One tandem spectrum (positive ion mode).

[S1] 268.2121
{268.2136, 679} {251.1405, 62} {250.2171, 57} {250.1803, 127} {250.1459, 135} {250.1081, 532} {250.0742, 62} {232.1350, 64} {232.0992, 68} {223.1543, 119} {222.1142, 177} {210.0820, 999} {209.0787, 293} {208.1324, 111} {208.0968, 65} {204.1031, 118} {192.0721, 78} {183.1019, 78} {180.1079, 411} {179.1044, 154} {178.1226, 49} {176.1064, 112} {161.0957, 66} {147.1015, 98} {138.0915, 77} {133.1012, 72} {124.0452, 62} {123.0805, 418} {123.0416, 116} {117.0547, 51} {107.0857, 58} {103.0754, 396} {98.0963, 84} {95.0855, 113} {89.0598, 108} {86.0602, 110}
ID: Best ion formula, uncertain: C12H30NO5+. The call may need more than this one scan. RT 3.8 min.

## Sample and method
Source given for the study: environmental samples
Acquired on: Q Exactive
Preparation in this study: DOM solid-phase extracted on PPL cartridges, eluted with methanol; LC-MS on Q Exactive.
Study design: Non-targeted metabolomics of dissolved organic matter extracted from seawater of a Patagonian fjord. Samples were taken at several stations and depths.
Sample: extract: PPL solid-phase extraction, methanol; material: seawater dissolved organic matter (PPL extract); setting: water depth 2 m
Dataset: DOM - Patagonia Fjord
